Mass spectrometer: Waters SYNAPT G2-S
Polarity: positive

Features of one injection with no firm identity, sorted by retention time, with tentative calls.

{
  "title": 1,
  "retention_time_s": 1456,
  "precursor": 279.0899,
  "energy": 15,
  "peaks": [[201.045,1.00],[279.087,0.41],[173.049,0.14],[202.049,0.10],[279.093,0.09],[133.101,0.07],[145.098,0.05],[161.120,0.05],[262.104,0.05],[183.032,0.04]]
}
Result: [M+H]+ of C18H15OP, probably Triphenylphosphine oxide, O=P(c1ccccc1)(c1ccccc1)c1ccccc1. Likely class: Benzene and substituted derivatives. Estimated probability 0.72.
Ranked candidates for C18H15OP [M+H]+: Triphenylphosphine oxide, O=P(c1ccccc1)(c1ccccc1)c1ccccc1, p=0.72 | none of these, p=0.28
Assigned peaks: 201.045 = C12H10OP+ from *P(=O)(c1ccccc1)c1ccccc1 | 279.093 = C18H16OP+ (precursor)

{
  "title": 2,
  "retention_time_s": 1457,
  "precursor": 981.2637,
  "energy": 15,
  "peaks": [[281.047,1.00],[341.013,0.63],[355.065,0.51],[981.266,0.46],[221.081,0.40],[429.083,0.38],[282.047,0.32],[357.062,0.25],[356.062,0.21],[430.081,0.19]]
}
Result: Likely siloxane background ion. This scan alone may not settle the call. Estimated probability 0.93.

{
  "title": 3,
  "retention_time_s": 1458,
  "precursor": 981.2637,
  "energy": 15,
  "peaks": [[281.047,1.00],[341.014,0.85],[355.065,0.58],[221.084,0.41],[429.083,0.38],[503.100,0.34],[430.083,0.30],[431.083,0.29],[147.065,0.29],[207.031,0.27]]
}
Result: Likely siloxane background ion. Estimated probability 0.95.

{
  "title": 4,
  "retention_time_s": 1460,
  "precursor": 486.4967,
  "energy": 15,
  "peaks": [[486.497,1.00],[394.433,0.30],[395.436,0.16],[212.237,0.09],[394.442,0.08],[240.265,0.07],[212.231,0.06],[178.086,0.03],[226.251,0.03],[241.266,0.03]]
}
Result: Tentative composition C34H64N+. This scan alone may not settle the call.

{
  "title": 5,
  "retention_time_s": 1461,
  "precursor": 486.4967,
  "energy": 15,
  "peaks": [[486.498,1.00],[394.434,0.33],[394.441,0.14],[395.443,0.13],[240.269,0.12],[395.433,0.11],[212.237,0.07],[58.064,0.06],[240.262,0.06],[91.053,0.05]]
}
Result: C34H64N+; most likely C34H64N as [M]+. No structure assigned. Likely class: Benzene and substituted derivatives. This scan alone may not settle the call. Estimated probability 0.83.
Ranked candidates for C34H64N [M]+: benzyl-methyl-di(tridecyl)azanium, CCCCCCCCCCCCC[N+](C)(CCCCCCCCCCCCC)Cc1ccccc1, p=0.16 | CCCCCCCCCCCCCC[N+](C)(CCCCCCCCCCCC)Cc1ccccc1 (in silico), p=0.12 | none of these, p=0.72
Assigned peaks: 58.064 = C3H8N+ | 91.053 = C7H7+ | 212.237 = C14H30N+ | 240.269 = C16H34N+ | 394.441 = C27H56N+ loss of C7H8 | 486.498 = C34H64N+ (precursor)

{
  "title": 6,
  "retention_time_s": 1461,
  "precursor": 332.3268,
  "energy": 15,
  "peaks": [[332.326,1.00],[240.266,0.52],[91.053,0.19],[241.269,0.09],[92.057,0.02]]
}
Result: Benzyl-dimethyl-tetradecylammonium, CCCCCCCCCCCCCC[N+](C)(C)Cc1ccccc1 or a close isomer (C23H42N, [M]+). Likely class: Benzene and substituted derivatives. This scan alone may not settle the call. Estimated probability 0.90.
Ranked candidates for C23H42N [M]+: Benzyl-dimethyl-tetradecylammonium, CCCCCCCCCCCCCC[N+](C)(C)Cc1ccccc1, p=0.90 | none of these, p=0.10
Assigned peaks: 91.053 = C7H7+ | 240.266 = C16H34N+ loss of C7H8 | 332.326 = C23H42N+ (precursor)

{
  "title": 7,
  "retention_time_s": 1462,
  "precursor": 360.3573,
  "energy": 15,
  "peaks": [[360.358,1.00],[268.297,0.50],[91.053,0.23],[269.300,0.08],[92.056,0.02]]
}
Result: Likely Cetalkonium, CCCCCCCCCCCCCCCC[N+](C)(C)Cc1ccccc1 or a close isomer (C25H46N, [M]+). Likely class: Benzene and substituted derivatives. Estimated probability 0.80.
Ranked candidates for C25H46N [M]+: Cetalkonium, CCCCCCCCCCCCCCCC[N+](C)(C)Cc1ccccc1, p=0.80 | none of these, p=0.20
Assigned peaks: 91.053 = C7H7+ | 268.297 = C18H38N+ loss of C7H8 | 360.358 = C25H46N+ (precursor)

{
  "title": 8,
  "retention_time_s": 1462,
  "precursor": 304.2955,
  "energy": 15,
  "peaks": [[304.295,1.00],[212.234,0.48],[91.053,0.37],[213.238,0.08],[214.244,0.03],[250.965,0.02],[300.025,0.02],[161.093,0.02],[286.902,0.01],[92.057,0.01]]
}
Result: Tentative composition C21H38N+. This scan alone may not settle the call. Estimated probability 0.83.
Ranked candidates for C21H38N [M]+: Benzododecinium, CCCCCCCCCCCC[N+](C)(C)Cc1ccccc1, p=0.23 | none of these, p=0.77
Assigned peaks: 91.053 = C7H7+ | 212.234 = C14H30N+ loss of C7H8 | 304.295 = C21H38N+ (precursor)
